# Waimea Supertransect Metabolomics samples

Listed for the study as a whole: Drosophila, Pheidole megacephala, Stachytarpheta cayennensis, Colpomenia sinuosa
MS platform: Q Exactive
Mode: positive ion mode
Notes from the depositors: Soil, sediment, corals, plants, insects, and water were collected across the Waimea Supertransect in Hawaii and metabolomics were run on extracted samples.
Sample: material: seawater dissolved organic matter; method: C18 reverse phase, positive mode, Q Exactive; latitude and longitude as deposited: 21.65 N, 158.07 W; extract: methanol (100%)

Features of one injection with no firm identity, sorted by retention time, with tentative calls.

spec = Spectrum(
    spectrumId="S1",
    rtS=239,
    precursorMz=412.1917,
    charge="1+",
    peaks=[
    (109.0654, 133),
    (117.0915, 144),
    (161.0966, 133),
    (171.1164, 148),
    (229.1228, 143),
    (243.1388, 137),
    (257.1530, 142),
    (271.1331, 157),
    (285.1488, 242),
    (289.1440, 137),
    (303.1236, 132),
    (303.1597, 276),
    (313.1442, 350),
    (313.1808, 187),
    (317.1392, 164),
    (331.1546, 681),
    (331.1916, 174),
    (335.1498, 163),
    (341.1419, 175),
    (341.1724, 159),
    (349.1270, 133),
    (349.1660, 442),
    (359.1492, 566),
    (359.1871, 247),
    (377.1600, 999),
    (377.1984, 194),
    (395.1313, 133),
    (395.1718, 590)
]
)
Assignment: Low-mass fragments fit 117.0915 C6H13O2+, 109.0654 C7H9O+.

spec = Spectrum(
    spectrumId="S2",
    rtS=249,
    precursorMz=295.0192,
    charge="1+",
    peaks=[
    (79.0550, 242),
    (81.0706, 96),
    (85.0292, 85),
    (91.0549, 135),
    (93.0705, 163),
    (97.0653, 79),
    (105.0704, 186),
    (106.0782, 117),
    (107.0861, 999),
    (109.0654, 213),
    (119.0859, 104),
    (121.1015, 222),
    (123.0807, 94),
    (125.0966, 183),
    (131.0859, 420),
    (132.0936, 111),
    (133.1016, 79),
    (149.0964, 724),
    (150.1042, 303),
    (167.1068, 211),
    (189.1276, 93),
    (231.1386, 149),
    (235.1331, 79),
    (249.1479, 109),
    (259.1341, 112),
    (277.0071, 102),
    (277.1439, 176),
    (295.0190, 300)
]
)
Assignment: Low-mass fragments fit 93.0705 C7H9+, 91.0549 C7H7+, 85.0292 C4H5O2+, 81.0706 C6H9+, 79.0550 C6H7+.

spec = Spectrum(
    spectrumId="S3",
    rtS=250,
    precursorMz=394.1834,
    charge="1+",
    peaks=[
    (107.0857, 140, "C8H11+"),
    (119.0859, 187, "C9H11+"),
    (123.0807, 159, "C8H11O+"),
    (133.1022, 160, "C10H13+"),
    (145.1017, 144, "C11H13+"),
    (147.0812, 131, "C10H11O+"),
    (157.1015, 175, "C12H13+"),
    (169.1020, 145, "C13H13+"),
    (243.1383, 149, "C16H19O2+"),
    (267.1382, 158),
    (269.1539, 181),
    (285.1486, 270, "C16H22NaO3+"),
    (295.1334, 146),
    (295.1690, 188),
    (299.1290, 157, "C18H19O4+ (loss of H10NNaO3)"),
    (313.1437, 392),
    (313.1816, 324),
    (317.1398, 152, "C18H21O5+ (loss of H8NNaO2)"),
    (331.1185, 131),
    (331.1547, 460),
    (331.1916, 253),
    (341.1379, 300),
    (341.1758, 410),
    (359.1491, 880),
    (359.1872, 577),
    (377.1600, 999, "C18H26NaO7+ (loss of NH3)"),
    (377.2055, 273),
    (394.1830, 313, "precursor")
]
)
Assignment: Ion formula probably C18H29NNaO7+. Another ion of the same compound would help confirm this. Estimated probability 0.89.

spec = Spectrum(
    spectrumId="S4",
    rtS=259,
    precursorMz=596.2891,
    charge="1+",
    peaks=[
    (83.0499, 80, "C5H7O+"),
    (101.0602, 48, "C5H9O2+"),
    (111.0445, 153, "C6H7O2+"),
    (127.0760, 50, "C7H11O2+"),
    (155.0705, 738, "C8H11O3+"),
    (173.0812, 999, "C8H13O4+"),
    (217.1072, 506, "C10H17O5+"),
    (261.1325, 122),
    (345.1548, 316, "C16H25O8+"),
    (389.1811, 256, "C18H29O9+"),
    (433.2074, 98, "C20H33O10+"),
    (561.2534, 150)
]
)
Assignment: C26H46NO14+; most likely C26H42O14 as [M+NH4]+. No structure assigned. Class: Carboxylic acids and derivatives. Estimated probability 0.89.
Possible structures for C26H42O14 [M+NH4]+ (probability): O=C(O)CCCCC(=O)OCCOCCOC(=O)CCCCC(=O)OCCOCCOC(=O)CCCCC(=O)O (in silico) 19%; something else 81%

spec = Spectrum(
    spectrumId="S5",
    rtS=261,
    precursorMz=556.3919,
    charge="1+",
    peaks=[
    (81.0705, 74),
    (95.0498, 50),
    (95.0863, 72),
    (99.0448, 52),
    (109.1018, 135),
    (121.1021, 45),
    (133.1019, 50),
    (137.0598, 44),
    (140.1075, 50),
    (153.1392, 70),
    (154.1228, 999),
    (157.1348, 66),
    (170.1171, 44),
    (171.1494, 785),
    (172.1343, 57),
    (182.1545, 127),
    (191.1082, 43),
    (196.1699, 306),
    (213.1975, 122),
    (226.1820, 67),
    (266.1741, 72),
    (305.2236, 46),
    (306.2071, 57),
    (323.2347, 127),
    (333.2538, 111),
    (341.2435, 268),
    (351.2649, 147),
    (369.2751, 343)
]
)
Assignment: Low-mass fragments fit 172.1343 C9H18NO2+, 157.1348 C8H17N2O+, 153.1392 C9H17N2+, 140.1075 C8H14NO+, 109.1018 C8H13+, 99.0448 C5H7O2+, 95.0863 C7H11+, 95.0498 C6H7O+, 81.0705 C6H9+.

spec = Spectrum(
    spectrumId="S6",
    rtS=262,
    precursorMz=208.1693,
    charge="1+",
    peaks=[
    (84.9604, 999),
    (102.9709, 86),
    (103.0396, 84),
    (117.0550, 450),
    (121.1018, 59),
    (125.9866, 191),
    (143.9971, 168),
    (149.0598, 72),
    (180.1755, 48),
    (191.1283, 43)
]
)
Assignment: Ion formula probably C13H22NO+. Another ion of the same compound would help confirm this. Much of the strong signal is not assigned to this ion.

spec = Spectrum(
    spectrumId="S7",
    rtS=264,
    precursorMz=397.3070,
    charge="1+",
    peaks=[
    (81.0709, 83, "C6H9+"),
    (85.0656, 44, "C5H9O+"),
    (93.0709, 70, "C7H9+"),
    (95.0864, 68, "C7H11+"),
    (109.1020, 56, "C8H13+"),
    (119.0864, 90, "C9H11+"),
    (133.1014, 62, "C10H13+"),
    (135.0811, 51, "C9H11O+"),
    (135.1175, 44, "C10H15+"),
    (145.1016, 45, "C11H13+"),
    (147.1179, 46, "C11H15+"),
    (163.1120, 41, "C11H15O+"),
    (168.1392, 67, "C10H18NO+"),
    (175.1496, 47, "C13H19+"),
    (199.1465, 50),
    (203.1078, 42, "C13H15O2+"),
    (209.2017, 66, "C13H25N2+"),
    (210.1855, 999, "C13H24NO+"),
    (217.1242, 47, "C14H17O2+"),
    (227.2123, 160, "C13H27N2O+"),
    (298.1543, 43),
    (316.1627, 48),
    (361.2852, 47, "C22H37N2O2+ (loss of 2 H2O)"),
    (362.1669, 59),
    (379.3050, 59),
    (380.1781, 42)
]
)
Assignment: Ion formula probably C22H41N2O4+. Estimated probability 0.83.
Possible structures for C22H40N2O4 [M+H]+ (probability): 2-[[(Z)-13-(heptanoylamino)tridec-8-enoyl]amino]acetic acid, CCCCCCC(=O)NCCCCC=CCCCCCCC(=O)NCC(=O)O 29%; something else 71%

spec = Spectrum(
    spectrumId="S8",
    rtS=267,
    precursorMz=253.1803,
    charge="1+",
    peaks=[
    (81.0706, 190, "C6H9+"),
    (93.0707, 224, "C7H9+"),
    (95.0861, 310, "C7H11+"),
    (105.0703, 211, "C8H9+"),
    (107.0861, 488, "C8H11+"),
    (109.1018, 193, "C8H13+"),
    (119.0861, 482, "C9H11+"),
    (121.1016, 396, "C9H13+"),
    (123.0806, 189, "C8H11O+"),
    (133.1017, 403, "C10H13+"),
    (143.0859, 195),
    (145.1015, 152),
    (147.1170, 343, "C11H15+"),
    (153.0914, 147, "C9H13O2+"),
    (157.1016, 277, "C12H13+ (loss of C3H12O3)"),
    (159.1170, 624, "C12H15+ (loss of C3H10O3)"),
    (161.0965, 171),
    (161.1325, 343, "C12H17+ (loss of C3H8O3)"),
    (171.1174, 161, "C13H15+ (loss of C2H10O3)"),
    (173.1329, 576, "C13H17+ (loss of C2H8O3)"),
    (175.1120, 180, "C12H15O+ (loss of C3H10O2)"),
    (189.1277, 451, "C13H17O+ (loss of C2H8O2)"),
    (199.1484, 293, "C15H19+ (loss of 3 H2O)"),
    (207.1385, 999, "C13H19O2+ (loss of C2H6O)"),
    (217.1238, 236),
    (217.1589, 388, "C15H21O+ (loss of 2 H2O)"),
    (235.1334, 979),
    (235.1692, 306, "C15H23O2+ (loss of H2O)")
]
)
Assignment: C15H25O3+; most likely C15H24O3 as [M+H]+. No structure assigned. Estimated probability 0.81.
